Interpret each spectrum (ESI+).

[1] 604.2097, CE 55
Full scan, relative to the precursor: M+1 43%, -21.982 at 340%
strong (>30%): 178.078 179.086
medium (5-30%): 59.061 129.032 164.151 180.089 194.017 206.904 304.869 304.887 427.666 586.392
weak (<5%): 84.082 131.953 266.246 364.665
Ion C38H31NNaO5+, likely [M+Na]+ of C38H31NO5; structure open. This ion alone may not settle the call. Estimated probability 0.72. Eluted at 780 s.
Fragment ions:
179.086 C14H11+
178.078 C14H10+•
129.032 C7H6NaO+
84.082 C5H10N+

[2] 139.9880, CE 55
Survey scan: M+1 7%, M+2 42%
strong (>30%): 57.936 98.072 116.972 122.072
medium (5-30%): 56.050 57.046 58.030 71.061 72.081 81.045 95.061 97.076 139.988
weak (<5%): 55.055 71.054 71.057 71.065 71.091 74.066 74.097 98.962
No formula scored well. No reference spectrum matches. Eluted at 780 s.

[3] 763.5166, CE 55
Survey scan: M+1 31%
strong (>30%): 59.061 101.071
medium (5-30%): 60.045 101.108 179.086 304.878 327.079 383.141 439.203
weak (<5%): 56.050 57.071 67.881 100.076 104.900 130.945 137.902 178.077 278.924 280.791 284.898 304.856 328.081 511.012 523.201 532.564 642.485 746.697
Small ions: 101.108 C5H13N2+, 101.071 C4H9N2O+. No formula scored well. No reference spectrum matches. Eluted at 781 s.

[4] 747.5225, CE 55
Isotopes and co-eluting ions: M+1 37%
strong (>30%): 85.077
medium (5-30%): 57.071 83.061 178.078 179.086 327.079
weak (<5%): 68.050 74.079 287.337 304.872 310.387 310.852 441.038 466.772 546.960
Small ions: 85.077 C4H9N2+, 83.061 C4H7N2+. Formula candidates: C46H72N2O4P+ 0.12; C35H75N2O14+ 0.10. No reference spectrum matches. Eluted at 781 s.

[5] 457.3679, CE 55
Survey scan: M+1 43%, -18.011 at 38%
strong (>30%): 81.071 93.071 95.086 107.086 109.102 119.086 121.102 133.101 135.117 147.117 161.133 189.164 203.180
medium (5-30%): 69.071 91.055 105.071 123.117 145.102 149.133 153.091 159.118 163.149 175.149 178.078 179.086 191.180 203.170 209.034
Ion C30H49O3+, likely [M+H]+ of C30H48O3; structure open. Class: Prenol lipids. Estimated probability 0.89. Eluted at 782 s.
Fragment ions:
203.180 C15H23+
191.180 C14H23+
189.164 C14H21+
179.086 C14H11+
178.078 C14H10+•
175.149 C13H19+
163.149 C12H19+
161.133 C12H17+
159.118 C12H15+
153.091 C9H13O2+
149.133 C11H17+
147.117 C11H15+
145.102 C11H13+
135.117 C10H15+
133.101 C10H13+
123.117 C9H15+
121.102 C9H13+
119.086 C9H11+
109.102 C8H13+
107.086 C8H11+
105.071 C8H9+
95.086 C7H11+
93.071 C7H9+
91.055 C7H7+
81.071 C6H9+
69.071 C5H9+
Structure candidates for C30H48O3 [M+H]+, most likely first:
Oleanolic acid, CC1(C)CCC2(C(=O)O)CCC3(C)C(=CCC4C5(C)CCC(O)C(C)(C)C5CCC43C)C2C1, p=0.30
Ursolic acid, CC1CCC2(C(=O)O)CCC3(C)C(=CCC4C5(C)CCC(O)C(C)(C)C5CCC43C)C2C1C, p=0.15
CC(C)=C1CCC2(C(=O)O)CCC3(C)C(CCC4C5(C)CCC(O)C(C)(C)C5CCC43C)C12, p=0.08
28-oxoallobetulin, CC1(C)CCC23CCC4(C)C(CCC5C6(C)CCC(O)C(C)(C)C6CCC54C)C2C1OC3=O, p=0.04
Maprounic acid, CC1(C)CCC2(C(=O)O)CC=C3C(C)(CCC4C3(C)CCC3C(C)(C)C(O)CCC43C)C2C1, p=0.03
other, p=0.40

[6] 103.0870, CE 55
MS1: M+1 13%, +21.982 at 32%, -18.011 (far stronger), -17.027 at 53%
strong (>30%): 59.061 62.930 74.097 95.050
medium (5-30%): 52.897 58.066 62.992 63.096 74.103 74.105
Best ion formula, uncertain: C4H11N2O+. Eluted at 782 s.

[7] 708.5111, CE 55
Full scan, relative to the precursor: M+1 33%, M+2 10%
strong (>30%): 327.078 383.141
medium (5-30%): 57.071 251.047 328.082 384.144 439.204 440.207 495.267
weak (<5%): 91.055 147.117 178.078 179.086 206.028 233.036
Best ion formula, uncertain: C44H71NO4P+. Eluted at 783 s.

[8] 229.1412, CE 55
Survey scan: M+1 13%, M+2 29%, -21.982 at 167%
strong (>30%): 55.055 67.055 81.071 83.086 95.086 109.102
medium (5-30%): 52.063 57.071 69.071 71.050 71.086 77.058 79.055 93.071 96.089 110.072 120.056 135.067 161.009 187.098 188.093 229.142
Best ion formula, uncertain: C10H22NaO4+. Estimated probability 0.51. Eluted at 783 s.
Fragment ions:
229.142 C10H22NaO4+ (precursor)
109.102 C8H13+
95.086 C7H11+
93.071 C7H9+
83.086 C6H11+
81.071 C6H9+
79.055 C6H7+
71.086 C5H11+
71.050 C4H7O+
69.071 C5H9+
67.055 C5H7+
57.071 C4H9+
55.055 C4H7+

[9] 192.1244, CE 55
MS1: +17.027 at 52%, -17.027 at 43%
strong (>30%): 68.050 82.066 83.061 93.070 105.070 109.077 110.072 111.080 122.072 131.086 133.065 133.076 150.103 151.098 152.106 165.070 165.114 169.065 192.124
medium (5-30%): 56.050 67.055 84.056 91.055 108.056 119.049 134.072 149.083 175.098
Best ion formula, uncertain: C9H14N5+. Estimated probability 0.56. Eluted at 783 s.
Fragment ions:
192.124 C9H14N5+ (precursor)
175.098 C9H11N4+ loss of NH3
165.114 C8H13N4+ loss of HCN
152.106 C7H12N4+•
151.098 C7H11N4+ loss of C2H3N
150.103 C8H12N3+ loss of CH2N2
149.083 C7H9N4+ loss of C2H5N
134.072 C7H8N3+ loss of C2H6N2
133.076 C8H9N2+ loss of CH5N3
133.065 C7H7N3+•
122.072 C6H8N3+ loss of C3H6N2
110.072 C5H8N3+ loss of C4H6N2
109.077 C6H9N2+ loss of C3H5N3
108.056 C5H6N3+ loss of C4H8N2
84.056 C3H6N3+
83.061 C4H7N2+
82.066 C5H8N+
68.050 C4H6N+
67.055 C5H7+
56.050 C3H6N+

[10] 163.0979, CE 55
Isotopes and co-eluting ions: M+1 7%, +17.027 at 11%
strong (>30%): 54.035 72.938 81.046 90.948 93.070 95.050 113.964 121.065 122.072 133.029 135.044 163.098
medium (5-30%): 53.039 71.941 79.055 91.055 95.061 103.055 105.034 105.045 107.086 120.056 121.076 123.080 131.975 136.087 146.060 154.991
The ion is C8H11N4+. Much of the strong signal is not assigned to this ion. Eluted at 783 s.

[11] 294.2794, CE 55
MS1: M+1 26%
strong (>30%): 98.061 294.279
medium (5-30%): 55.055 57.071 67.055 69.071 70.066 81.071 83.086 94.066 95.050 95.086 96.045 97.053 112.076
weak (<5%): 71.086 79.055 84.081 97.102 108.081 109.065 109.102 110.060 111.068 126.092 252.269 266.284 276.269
Ion C19H36NO+, likely [M+H]+ of C19H35NO; structure open. Estimated probability 0.85. Eluted at 784 s.
Fragment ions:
294.279 C19H36NO+ (precursor)
276.269 C19H34N+ loss of H2O
266.284 C18H36N+ loss of CO
252.269 C17H34N+ loss of C2H2O
126.092 C7H12NO+
112.076 C6H10NO+
110.060 C6H8NO+
109.102 C8H13+
109.065 C7H9O+
108.081 C7H10N+
98.061 C5H8NO+
97.102 C7H13+
96.045 C5H6NO+
95.086 C7H11+
95.050 C6H7O+
94.066 C6H8N+
84.081 C5H10N+
83.086 C6H11+
81.071 C6H9+
79.055 C6H7+
71.086 C5H11+
70.066 C4H8N+
69.071 C5H9+
67.055 C5H7+
57.071 C4H9+
55.055 C4H7+

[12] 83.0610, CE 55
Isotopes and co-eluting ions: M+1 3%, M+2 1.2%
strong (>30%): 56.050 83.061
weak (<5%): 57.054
Ion C4H7N2+, likely [M+H]+ of C4H6N2; structure open. Estimated probability 0.83. Eluted at 784 s.
Fragment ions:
83.061 C4H7N2+ (precursor)
56.050 C3H6N+ loss of HCN
Structure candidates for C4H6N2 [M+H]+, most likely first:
Fomepizole, Cc1cn[nH]c1, p=0.29
4-methylimidazole, Cc1cnc[nH]1, p=0.08
1-Methylimidazole, Cn1ccnc1, p=0.08
2-Methylimidazole, Cc1ncc[nH]1, p=0.04
other, p=0.51

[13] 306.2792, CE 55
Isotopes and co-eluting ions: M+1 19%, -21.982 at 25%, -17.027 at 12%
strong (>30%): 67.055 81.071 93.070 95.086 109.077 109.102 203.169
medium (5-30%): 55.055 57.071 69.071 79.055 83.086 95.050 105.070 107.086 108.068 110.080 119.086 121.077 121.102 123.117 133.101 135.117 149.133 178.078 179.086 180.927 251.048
Best ion formula, uncertain: C20H36NO+. Estimated probability 0.80. Eluted at 786 s.
Fragment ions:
203.169 C14H21N+•
149.133 C11H17+
135.117 C10H15+
133.101 C10H13+
123.117 C9H15+
121.102 C9H13+
119.086 C9H11+
109.102 C8H13+
107.086 C8H11+
105.070 C8H9+
95.086 C7H11+
95.050 C6H7O+
93.070 C7H9+
83.086 C6H11+
81.071 C6H9+
79.055 C6H7+
69.071 C5H9+
67.055 C5H7+
57.071 C4H9+
55.055 C4H7+

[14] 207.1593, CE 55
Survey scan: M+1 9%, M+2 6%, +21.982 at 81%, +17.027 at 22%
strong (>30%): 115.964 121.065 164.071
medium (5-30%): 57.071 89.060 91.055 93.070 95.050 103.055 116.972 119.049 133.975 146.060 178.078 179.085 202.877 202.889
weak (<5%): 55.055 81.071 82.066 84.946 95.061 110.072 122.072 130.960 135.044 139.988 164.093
Best ion formula, uncertain: C10H23O4+. The call may need more than this one scan. Much of the strong signal is not assigned to this ion. Eluted at 787 s.

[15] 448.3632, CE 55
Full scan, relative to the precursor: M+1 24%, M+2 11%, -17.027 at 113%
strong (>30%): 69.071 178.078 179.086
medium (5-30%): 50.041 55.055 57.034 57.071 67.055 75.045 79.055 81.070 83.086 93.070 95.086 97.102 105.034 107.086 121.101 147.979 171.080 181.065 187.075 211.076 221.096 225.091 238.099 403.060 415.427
Best ion formula, uncertain: C24H50NO6+. This ion alone may not settle the call. Eluted at 787 s.

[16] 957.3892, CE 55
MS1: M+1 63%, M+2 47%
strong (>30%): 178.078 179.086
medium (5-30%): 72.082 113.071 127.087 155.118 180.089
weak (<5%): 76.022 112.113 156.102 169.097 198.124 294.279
Small ions: 155.118 C8H15N2O+, 127.087 C6H11N2O+, 113.071 C5H9N2O+, 72.082 C4H10N+. No formula scored well. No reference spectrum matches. Eluted at 788 s.

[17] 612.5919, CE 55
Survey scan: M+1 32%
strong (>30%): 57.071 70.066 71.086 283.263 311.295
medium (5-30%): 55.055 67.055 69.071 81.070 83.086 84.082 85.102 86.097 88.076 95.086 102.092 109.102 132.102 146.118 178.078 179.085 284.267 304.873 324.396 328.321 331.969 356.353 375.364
The ion is C38H78NO4+. Estimated probability 0.91. Eluted at 789 s.
Fragment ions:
356.353 C22H46NO2+
109.102 C8H13+
95.086 C7H11+
85.102 C6H13+
83.086 C6H11+
81.070 C6H9+
71.086 C5H11+
69.071 C5H9+
67.055 C5H7+
57.071 C4H9+
55.055 C4H7+

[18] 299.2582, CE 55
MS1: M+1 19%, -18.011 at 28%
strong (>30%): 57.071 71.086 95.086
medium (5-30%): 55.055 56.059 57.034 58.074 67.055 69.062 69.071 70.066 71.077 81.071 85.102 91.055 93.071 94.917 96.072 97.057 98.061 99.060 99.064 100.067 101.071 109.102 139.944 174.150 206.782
Small ions: 109.102 C8H13+, 98.061 C5H8NO+, 95.086 C7H11+, 93.071 C7H9+, 91.055 C7H7+, 85.102 C6H13+, 81.071 C6H9+, 70.066 C4H8N+. No formula scored well. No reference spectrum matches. Eluted at 791 s.

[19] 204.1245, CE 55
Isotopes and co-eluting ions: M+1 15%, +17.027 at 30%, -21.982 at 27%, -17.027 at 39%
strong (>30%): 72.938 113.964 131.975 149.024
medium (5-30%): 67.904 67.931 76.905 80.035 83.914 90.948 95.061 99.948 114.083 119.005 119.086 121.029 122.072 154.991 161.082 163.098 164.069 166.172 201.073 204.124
The ion is C10H14N5+. This ion alone may not settle the call. Much of the strong signal is not assigned to this ion. Eluted at 791 s.

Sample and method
Sample origin: Bacteroides thetaiotaomicron
Acquired on: Thermo Q-Exactive HF
Treatment: 13C-labelled inulin tracer
Time: 24 h
Method: Fmoc-derivatization-LC-HRMS
Strain: ATCC 29148
Material: microbial cells
Sample: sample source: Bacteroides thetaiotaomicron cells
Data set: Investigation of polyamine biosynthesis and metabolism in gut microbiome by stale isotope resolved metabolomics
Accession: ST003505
